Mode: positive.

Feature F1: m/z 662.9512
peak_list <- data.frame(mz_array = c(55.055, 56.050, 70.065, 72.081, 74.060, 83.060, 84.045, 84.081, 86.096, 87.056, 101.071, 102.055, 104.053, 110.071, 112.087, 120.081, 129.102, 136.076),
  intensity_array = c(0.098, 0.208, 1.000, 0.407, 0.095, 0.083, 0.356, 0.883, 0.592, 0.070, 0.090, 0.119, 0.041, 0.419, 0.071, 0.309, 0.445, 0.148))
Small ions: 136.076 C8H10NO+, 129.102 C6H13N2O+, 120.081 C8H10N+, 112.087 C5H10N3+, 110.071 C5H8N3+, 102.055 C4H8NO2+, 101.071 C4H9N2O+, 87.056 C3H7N2O+, 86.096 C5H12N+, 84.081 C5H10N+, 84.045 C4H6NO+, 83.060 C4H7N2+, 74.060 C3H8NO+, 72.081 C4H10N+, 70.065 C4H8N+, 56.050 C3H6N+, 55.055 C4H7+. Commonly read as 120.081 (phenylalanine immonium), 110.071 (histidine immonium), 86.096 (leucine or isoleucine immonium), though other structures fit. No confident formula. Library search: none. RT 6.1 min.

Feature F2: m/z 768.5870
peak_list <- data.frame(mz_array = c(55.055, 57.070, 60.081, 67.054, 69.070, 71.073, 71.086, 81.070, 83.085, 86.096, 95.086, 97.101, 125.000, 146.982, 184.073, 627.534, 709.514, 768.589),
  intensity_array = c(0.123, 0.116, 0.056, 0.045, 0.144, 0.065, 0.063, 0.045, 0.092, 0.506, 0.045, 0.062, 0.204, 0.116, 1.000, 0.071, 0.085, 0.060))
Ion formula probably C44H83NO7P+. Class: Glycerophospholipids. Confidence 0.85. RT 3.4 min.
Peaks: 55.055 C4H7+ | 57.070 C4H9+ | 60.081 C3H10N+ | 67.054 C5H7+ | 69.070 C5H9+ | 71.086 C5H11+ | 81.070 C6H9+ | 83.085 C6H11+ | 86.096 C5H12N+ | 95.086 C7H11+ | 97.101 C7H13+ | 125.000 C2H6O4P+ | 184.073 C5H15NO4P+ | 627.534 C41H71O4+ | 768.589 C44H83NO7P+ precursor

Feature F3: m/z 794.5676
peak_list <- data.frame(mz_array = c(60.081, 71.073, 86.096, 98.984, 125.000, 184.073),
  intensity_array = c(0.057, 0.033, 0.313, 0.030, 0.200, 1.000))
Ion formula probably C45H81NO8P+. Confidence 0.62. RT 3.9 min.
Peaks: 60.081 C3H10N+ | 86.096 C5H12N+ | 125.000 C2H6O4P+ | 184.073 C5H15NO4P+

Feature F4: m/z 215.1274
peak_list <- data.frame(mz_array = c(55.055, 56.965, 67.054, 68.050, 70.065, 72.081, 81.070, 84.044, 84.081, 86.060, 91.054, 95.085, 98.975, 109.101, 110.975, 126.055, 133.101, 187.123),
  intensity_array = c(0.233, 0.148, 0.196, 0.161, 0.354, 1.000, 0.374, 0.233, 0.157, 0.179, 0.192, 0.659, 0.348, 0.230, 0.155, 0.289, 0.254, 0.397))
Small ions: 109.101 C8H13+, 95.085 C7H11+, 84.081 C5H10N+, 81.070 C6H9+, 72.081 C4H10N+, 70.065 C4H8N+, 68.050 C4H6N+, 67.054 C5H7+, 55.055 C4H7+. Commonly read as 84.081 (lysine or pipecolate immonium), 70.065 (proline immonium), though other structures fit. No confident formula. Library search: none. RT 6.7 min.

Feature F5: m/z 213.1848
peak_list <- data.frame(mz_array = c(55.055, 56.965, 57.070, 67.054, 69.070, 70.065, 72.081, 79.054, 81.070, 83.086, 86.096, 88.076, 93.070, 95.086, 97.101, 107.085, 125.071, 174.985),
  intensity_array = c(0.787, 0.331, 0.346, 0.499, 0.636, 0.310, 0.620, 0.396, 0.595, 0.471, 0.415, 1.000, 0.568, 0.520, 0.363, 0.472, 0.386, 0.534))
Small ions: 97.101 C7H13+, 95.086 C7H11+, 83.086 C6H11+, 81.070 C6H9+, 69.070 C5H9+, 67.054 C5H7+, 57.070 C4H9+, 55.055 C4H7+. No confident formula. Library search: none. RT 7.5 min.

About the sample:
Organism or sample type: Mus musculus
Mass spectrometer: Q Exactive
Preparation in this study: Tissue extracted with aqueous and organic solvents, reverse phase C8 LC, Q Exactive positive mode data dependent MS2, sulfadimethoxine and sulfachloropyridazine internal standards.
Sample metadata: setting: ileum; material: small intestine tissue; method: C8 reverse phase, positive mode, Q Exactive ddMS2; health: Chagas disease; treatment: Trypanosoma cruzi infection; distance from anus: 10 cm; time: 89 days post infection
Study: Mice GIMap Small-Intestine Positive
Repository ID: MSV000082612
